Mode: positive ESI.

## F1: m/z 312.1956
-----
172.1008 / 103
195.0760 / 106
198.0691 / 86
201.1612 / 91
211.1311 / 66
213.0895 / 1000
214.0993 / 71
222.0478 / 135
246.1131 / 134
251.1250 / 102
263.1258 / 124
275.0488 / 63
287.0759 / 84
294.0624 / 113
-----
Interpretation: Tentative composition C20H26NO2+. This scan alone may not settle the call. Retention 235 s.

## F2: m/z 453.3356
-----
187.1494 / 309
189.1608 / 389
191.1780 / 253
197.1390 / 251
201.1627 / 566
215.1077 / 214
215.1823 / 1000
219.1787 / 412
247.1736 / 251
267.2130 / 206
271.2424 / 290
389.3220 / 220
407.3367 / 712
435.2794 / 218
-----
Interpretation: Composition C30H45O3+; not identified further. Much of the strong signal is not assigned to this ion. Retention 334 s.

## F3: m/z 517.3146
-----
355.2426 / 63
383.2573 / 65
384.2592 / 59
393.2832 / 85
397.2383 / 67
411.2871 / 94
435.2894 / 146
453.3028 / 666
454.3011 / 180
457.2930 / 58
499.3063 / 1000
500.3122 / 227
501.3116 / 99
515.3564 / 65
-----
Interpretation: Likely formula C30H44O7 ([M+H]+, ion C30H45O7+). Estimated probability 0.73. Retention 332 s.
Peaks:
- 355.2426: C27H31+
- 383.2573: C25H35O3+
- 397.2383: C25H33O4+
- 411.2871: C27H39O3+
- 435.2894: C29H39O3+ (loss of CH6O4)
- 457.2930: C28H41O5+ (loss of C2H4O2)
- 499.3063: C30H43O6+ (loss of H2O)

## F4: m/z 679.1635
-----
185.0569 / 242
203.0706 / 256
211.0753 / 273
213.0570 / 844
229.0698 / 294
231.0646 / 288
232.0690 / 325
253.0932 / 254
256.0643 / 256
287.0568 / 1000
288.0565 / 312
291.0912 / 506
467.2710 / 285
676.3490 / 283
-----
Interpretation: Tentative composition C34H31O15+. This scan alone may not settle the call. Retention 298 s.

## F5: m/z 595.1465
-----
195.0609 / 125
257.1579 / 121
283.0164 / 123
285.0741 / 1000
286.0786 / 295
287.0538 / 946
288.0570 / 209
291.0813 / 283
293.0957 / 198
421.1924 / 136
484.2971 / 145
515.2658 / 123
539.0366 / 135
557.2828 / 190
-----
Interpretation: Composition C30H27O13+; not identified further. This scan alone may not settle the call. Retention 246 s.

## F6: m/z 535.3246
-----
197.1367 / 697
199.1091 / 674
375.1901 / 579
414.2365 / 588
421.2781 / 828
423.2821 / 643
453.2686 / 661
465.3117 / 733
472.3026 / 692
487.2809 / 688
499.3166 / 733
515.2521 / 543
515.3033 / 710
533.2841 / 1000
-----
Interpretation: Tentative composition C30H47O8+. This scan alone may not settle the call. Much of the strong signal is not assigned to this ion. Retention 272 s.

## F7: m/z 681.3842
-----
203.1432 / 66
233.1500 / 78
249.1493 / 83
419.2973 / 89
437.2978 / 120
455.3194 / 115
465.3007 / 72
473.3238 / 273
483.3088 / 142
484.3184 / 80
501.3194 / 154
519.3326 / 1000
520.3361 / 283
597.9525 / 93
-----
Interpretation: Likely formula C36H56O12 ([M+H]+, ion C36H57O12+). Estimated probability 0.80. Retention 227 s.
Peaks:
- 203.1432: C14H19O+
- 249.1493: C15H21O3+
- 455.3194: C22H47O9+
- 473.3238: C29H45O5+
- 483.3088: C30H43O5+
- 501.3194: C30H45O6+
- 519.3326: C30H47O7+
Chance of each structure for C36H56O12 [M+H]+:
- Tenuifolin, CC1(C)CCC2(C(=O)O)CCC3(CO)C(=CCC4C5(C)CC(O)C(OC6OC(CO)C(O)C(O)C6O)C(C)(C(=O)O)C5CCC43C)C2C1 (0.30)
- CC1(C)CCC2(C(=O)OC3OC(CO)C(O)C(O)C3O)CCC3(C)C(=CC(=O)C4C5(C)CC(O)C(O)C(C)(CO)C5CCC43C)C2C1O (0.15)
- something else (0.55)

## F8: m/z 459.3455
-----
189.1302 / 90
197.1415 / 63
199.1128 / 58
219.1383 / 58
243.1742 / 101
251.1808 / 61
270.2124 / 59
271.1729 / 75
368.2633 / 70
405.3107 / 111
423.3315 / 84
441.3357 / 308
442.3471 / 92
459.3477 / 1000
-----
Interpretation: Tentative composition C29H47O4+. Retention 298 s.

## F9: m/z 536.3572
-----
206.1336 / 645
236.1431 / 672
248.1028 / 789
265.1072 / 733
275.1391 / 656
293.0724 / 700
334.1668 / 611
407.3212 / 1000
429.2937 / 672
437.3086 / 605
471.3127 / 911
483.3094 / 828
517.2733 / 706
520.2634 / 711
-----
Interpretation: Tentative composition C30H50NO7+. This scan alone may not settle the call. Retention 301 s.

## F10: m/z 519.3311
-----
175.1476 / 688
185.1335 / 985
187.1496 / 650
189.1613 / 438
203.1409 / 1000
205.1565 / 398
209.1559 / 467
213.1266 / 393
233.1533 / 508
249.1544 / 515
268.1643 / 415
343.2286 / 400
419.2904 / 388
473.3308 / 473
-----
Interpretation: Tentative composition C30H47O7+. This scan alone may not settle the call. Retention 295 s.

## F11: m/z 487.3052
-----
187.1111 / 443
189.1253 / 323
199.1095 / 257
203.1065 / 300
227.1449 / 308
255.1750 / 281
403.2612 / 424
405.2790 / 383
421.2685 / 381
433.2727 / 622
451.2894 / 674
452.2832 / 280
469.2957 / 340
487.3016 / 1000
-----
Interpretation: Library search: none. No confident formula. Neutral losses: H2O to 469.2957, 3 H2O to 433.2727. Retention 281 s.

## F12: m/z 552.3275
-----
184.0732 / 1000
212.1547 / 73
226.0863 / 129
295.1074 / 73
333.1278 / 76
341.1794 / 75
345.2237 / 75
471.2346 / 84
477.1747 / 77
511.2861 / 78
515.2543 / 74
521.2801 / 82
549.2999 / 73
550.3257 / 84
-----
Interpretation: Tentative composition C26H51NO9P+. This scan alone may not settle the call. Estimated probability 0.77. Retention 323 s.
Peaks:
- 184.0732: C5H15NO4P+
- 226.0863: C14H12NO2+

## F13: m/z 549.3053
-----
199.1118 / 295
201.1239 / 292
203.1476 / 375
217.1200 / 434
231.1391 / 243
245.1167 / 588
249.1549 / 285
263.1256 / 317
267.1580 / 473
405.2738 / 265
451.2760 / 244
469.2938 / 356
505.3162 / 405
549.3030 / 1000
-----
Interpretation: Tentative composition C30H45O9+. This scan alone may not settle the call. Retention 224 s.

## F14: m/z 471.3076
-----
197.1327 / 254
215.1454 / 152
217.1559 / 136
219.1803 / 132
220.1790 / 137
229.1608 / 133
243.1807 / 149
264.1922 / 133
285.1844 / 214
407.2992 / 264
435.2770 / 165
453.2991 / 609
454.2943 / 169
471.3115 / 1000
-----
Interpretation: Tentative composition C29H43O5+. This scan alone may not settle the call. Much of the strong signal is not assigned to this ion. Retention 318 s.

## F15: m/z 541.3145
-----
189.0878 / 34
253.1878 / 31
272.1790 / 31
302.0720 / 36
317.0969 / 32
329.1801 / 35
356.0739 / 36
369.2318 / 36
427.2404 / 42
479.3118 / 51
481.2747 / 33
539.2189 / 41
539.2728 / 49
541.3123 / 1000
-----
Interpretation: Composition C30H46NaO7+; not identified further. Another ion of the same compound would help confirm this. Retention 260 s.

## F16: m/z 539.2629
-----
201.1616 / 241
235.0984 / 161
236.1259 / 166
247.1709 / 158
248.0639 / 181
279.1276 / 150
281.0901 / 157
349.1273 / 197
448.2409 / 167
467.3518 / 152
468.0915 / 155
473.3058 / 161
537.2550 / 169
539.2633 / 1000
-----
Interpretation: Tentative composition C29H40NaO8+. Another ion of the same compound would help confirm this. Retention 254 s.

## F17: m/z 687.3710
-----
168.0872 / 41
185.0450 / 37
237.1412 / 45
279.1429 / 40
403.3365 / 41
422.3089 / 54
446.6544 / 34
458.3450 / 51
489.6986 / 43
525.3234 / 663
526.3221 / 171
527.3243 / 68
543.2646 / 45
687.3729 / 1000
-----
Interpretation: Likely formula C36H56O11 ([M+Na]+, ion C36H56NaO11+). Retention 239 s.

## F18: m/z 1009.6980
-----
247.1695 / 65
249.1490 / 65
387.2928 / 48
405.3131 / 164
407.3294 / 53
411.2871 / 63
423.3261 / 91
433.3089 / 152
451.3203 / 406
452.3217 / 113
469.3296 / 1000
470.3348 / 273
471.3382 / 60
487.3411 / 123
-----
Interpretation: Tentative composition C60H97O12+. Another ion of the same compound would help confirm this. Estimated probability 0.73. Retention 312 s.
Peaks:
- 247.1695: C16H23O2+
- 249.1490: C15H21O3+
- 405.3131: C29H41O+
- 407.3294: C29H43O+
- 411.2871: C27H39O3+
- 423.3261: C29H43O2+
- 433.3089: C30H41O2+
- 451.3203: C30H43O3+
- 469.3296: C30H45O4+
- 487.3411: C30H47O5+

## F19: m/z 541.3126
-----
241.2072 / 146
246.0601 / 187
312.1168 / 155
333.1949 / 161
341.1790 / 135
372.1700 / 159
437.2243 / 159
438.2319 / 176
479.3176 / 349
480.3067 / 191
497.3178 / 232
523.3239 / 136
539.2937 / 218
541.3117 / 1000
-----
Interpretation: Tentative composition C30H46NaO7+. This scan alone may not settle the call. Retention 300 s.

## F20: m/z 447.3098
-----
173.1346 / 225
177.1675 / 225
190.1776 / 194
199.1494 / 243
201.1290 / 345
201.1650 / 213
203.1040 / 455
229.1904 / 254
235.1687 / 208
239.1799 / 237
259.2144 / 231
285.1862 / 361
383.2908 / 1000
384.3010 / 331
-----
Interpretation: Tentative composition C27H43O5+. Much of the strong signal is not assigned to this ion. Retention 333 s.

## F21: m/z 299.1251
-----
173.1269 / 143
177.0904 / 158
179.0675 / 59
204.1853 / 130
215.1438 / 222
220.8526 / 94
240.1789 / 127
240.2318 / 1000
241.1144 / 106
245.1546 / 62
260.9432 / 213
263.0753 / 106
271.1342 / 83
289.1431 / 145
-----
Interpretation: Tentative composition C16H20NaO4+. Another ion of the same compound would help confirm this. Much of the strong signal is not assigned to this ion. Retention 318 s.

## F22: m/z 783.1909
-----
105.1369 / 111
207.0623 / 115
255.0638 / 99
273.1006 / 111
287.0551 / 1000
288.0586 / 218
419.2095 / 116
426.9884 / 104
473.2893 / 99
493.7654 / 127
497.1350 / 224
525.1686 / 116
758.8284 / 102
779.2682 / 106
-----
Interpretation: Tentative composition C41H35O16+. Another ion of the same compound would help confirm this. Retention 316 s.

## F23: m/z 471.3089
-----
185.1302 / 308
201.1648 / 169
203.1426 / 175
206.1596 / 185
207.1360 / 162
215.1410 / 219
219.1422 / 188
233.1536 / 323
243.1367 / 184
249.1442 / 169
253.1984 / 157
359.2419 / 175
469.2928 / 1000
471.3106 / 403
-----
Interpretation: Tentative composition C29H43O5+. This scan alone may not settle the call. Retention 275 s.

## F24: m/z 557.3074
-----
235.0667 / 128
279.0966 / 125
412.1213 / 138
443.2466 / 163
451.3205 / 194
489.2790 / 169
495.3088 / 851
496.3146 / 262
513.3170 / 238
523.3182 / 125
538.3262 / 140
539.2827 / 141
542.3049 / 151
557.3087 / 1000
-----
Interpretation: Tentative composition C30H46NaO8+. Retention 249 s.

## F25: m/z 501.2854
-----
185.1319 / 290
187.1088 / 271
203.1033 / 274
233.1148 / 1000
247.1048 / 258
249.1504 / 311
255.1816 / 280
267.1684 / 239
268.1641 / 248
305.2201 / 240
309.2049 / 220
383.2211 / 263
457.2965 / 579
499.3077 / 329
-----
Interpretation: Tentative composition C29H41O7+. This scan alone may not settle the call. Much of the strong signal is not assigned to this ion. Retention 284 s.

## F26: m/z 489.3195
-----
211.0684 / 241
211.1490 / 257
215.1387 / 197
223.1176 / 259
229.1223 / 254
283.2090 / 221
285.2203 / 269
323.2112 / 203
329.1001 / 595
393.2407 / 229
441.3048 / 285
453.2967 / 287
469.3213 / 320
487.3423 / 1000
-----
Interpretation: Tentative composition C29H45O6+. This scan alone may not settle the call. Much of the strong signal is not assigned to this ion. Retention 271 s.

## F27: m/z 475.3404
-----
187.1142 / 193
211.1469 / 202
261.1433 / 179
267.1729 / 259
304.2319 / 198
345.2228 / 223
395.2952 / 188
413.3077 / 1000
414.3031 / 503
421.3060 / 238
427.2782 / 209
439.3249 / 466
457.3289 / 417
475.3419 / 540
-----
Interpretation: Tentative composition C29H47O5+. Retention 303 s.

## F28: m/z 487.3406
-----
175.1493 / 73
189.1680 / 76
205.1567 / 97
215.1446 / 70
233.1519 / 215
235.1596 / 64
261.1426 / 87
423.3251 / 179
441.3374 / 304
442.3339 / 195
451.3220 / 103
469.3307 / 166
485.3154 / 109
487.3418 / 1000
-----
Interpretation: Likely formula C30H46O5 ([M+H]+, ion C30H47O5+). Retention 328 s.

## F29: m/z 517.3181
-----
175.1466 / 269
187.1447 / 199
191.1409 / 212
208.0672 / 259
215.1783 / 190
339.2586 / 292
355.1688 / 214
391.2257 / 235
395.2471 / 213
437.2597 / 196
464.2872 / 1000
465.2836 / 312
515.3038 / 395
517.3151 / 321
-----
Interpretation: Tentative composition C30H45O7+. This scan alone may not settle the call. Much of the strong signal is not assigned to this ion. Retention 288 s.

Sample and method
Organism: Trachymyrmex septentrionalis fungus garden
MS platform: maXis
Method: C18 reversed phase, ESI, maXis Q-TOF
Extract: dichloromethane/methanol
Material: fungus garden
Data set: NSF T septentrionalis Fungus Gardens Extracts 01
